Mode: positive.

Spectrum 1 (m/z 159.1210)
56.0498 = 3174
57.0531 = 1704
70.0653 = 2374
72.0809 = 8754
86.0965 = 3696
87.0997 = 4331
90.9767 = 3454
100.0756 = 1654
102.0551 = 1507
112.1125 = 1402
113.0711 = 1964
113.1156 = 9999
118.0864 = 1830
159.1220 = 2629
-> Likely formula C8H15NO2 ([M+H]+, ion C8H16NO2+). What was isolated is the M+1 isotope of that ion. (p = 0.81). RT 5.6 min.

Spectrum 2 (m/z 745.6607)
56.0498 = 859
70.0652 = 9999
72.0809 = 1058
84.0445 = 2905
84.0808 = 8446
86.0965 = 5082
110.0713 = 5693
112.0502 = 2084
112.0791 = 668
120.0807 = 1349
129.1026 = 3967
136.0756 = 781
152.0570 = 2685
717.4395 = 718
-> By mass alone: 136.0756 C8H10NO+, 129.1026 C6H13N2O+, 120.0807 C8H10N+, 112.0502 C4H6N3O+, 110.0713 C5H8N3+, 86.0965 C5H12N+, 84.0808 C5H10N+, 84.0445 C4H6NO+, 72.0809 C4H10N+, 70.0652 C4H8N+, 56.0498 C3H6N+. RT 6.3 min.

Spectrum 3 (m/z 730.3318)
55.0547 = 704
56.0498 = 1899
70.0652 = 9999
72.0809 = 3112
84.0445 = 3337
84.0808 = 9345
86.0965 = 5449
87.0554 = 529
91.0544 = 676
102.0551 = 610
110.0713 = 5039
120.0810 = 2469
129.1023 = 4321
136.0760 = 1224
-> By mass alone: 136.0760 C8H10NO+, 129.1023 C6H13N2O+, 120.0810 C8H10N+, 110.0713 C5H8N3+, 102.0551 C4H8NO2+, 91.0544 C7H7+, 87.0554 C3H7N2O+, 86.0965 C5H12N+, 84.0808 C5H10N+, 84.0445 C4H6NO+, 72.0809 C4H10N+, 70.0652 C4H8N+, 56.0498 C3H6N+, 55.0547 C4H7+. RT 6.2 min.

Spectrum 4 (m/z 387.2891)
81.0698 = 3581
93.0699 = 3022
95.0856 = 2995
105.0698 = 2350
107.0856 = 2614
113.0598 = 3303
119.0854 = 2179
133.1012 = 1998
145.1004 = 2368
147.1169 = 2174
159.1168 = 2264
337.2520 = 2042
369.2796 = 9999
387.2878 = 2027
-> [M+H-2H2O]+ of C25H42O5; a weak lead is Cholic Acid, Methyl Ester, COC(=O)CCC(C)C1CCC2C3C(O)CC4CC(O)CCC4(C)C3CC(O)C12C or something close to it. (p = 0.68). RT 6.6 min.
Peak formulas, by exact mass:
81.0698: C6H9+
93.0699: C7H9+
95.0856: C7H11+
105.0698: C8H9+
107.0856: C8H11+
113.0598: C6H9O2+
119.0854: C9H11+
133.1012: C10H13+
145.1004: C11H13+
147.1169: C11H15+
159.1168: C12H15+
337.2520: C24H33O+
369.2796: C25H37O2+
387.2878: precursor

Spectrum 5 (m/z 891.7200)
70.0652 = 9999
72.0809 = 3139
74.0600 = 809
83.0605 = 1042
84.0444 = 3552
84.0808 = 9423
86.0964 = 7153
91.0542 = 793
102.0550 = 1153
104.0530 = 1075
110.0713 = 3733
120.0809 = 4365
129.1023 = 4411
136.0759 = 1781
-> By mass alone: 136.0759 C8H10NO+, 129.1023 C6H13N2O+, 120.0809 C8H10N+, 110.0713 C5H8N3+, 102.0550 C4H8NO2+, 91.0542 C7H7+, 86.0964 C5H12N+, 84.0808 C5H10N+, 84.0444 C4H6NO+, 83.0605 C4H7N2+, 74.0600 C3H8NO+, 72.0809 C4H10N+, 70.0652 C4H8N+. RT 6.0 min.

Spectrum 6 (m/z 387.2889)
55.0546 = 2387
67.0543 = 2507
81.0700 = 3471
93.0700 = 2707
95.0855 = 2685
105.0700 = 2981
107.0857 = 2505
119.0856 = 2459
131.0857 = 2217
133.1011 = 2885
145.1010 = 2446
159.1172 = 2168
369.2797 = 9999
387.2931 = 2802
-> [M+H-2H2O]+ of C25H42O5; probably COC(=O)CCC(C)C1CCC2C3C(O)C(O)C4CC(O)CCC4(C)C3CCC12C or a near isomer. Likely class: Steroids and steroid derivatives. (p = 0.80). RT 5.8 min.
Peak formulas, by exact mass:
55.0546: C4H7+
67.0543: C5H7+
81.0700: C6H9+
93.0700: C7H9+
95.0855: C7H11+
105.0700: C8H9+
107.0857: C8H11+
119.0856: C9H11+
131.0857: C10H11+
133.1011: C10H13+
145.1010: C11H13+
159.1172: C12H15+
369.2797: C25H37O2+
387.2931: precursor
Candidates, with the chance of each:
COC(=O)CCC(C)C1CCC2C3C(O)C(O)C4CC(O)CCC4(C)C3CCC12C as [M+H-2H2O]+, p=0.22
COC(=O)CCC(C)C1CCC2C3C(O)CC4(O)CC(O)CCC4(C)C3CCC12C as [M+H-2H2O]+, p=0.08
COC(=O)CCC(C)C1CCC2C3CC(=O)C4CC(O)CCC4(C)C3CCC12C as [M+H-H2O]+, p=0.04
not listed, p=0.66

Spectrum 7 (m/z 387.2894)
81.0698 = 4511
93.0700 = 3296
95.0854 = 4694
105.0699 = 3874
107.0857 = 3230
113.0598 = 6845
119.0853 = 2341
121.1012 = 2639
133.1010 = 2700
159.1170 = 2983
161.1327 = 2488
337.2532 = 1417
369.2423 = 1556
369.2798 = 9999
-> [M+H-2H2O]+ of C25H42O5; a weak lead is Cholic Acid, Methyl Ester, COC(=O)CCC(C)C1CCC2C3C(O)CC4CC(O)CCC4(C)C3CC(O)C12C or something close to it. Likely class: Steroids and steroid derivatives. (p = 0.66). RT 7.3 min.
Peak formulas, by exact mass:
81.0698: C6H9+
93.0700: C7H9+
95.0854: C7H11+
105.0699: C8H9+
107.0857: C8H11+
113.0598: C6H9O2+
119.0853: C9H11+
121.1012: C9H13+
133.1010: C10H13+
159.1170: C12H15+
161.1327: C12H17+
337.2532: C24H33O+
369.2798: C25H37O2+

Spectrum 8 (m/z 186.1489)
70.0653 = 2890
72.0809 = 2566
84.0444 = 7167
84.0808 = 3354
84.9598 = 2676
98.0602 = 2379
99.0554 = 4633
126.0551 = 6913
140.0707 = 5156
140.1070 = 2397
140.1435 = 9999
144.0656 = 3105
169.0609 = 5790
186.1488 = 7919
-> Likely formula C10H19NO2 ([M+H]+, ion C10H20NO2+). (p = 0.77). RT 7.0 min.
Peak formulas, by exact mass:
70.0653: C4H8N+
72.0809: C4H10N+
84.0444: C4H6NO+
84.0808: C5H10N+
98.0602: C5H8NO+
140.1070: C8H14NO+
140.1435: C9H18N+
186.1488: precursor
Candidates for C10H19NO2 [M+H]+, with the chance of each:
3-methyl-2-(pent-4-enylamino)butanoic acid, C=CCCCNC(C(=O)O)C(C)C, p=0.06
2-(cyclopentylamino)-3-methylbutanoic acid, CC(C)C(NC1CCCC1)C(=O)O, p=0.05
3-methyl-2-(3-methylbut-2-enylamino)butanoic acid, CC(C)=CCNC(C(=O)O)C(C)C, p=0.04
not listed, p=0.85

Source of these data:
Source: Mus musculus
MS platform: Q Exactive
Method: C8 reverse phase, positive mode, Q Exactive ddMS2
Treatment: Trypanosoma cruzi infection
Material: small intestine contents
Time: 89 days post infection
Title: Mice GIMap Small-Intestine Positive
Accession: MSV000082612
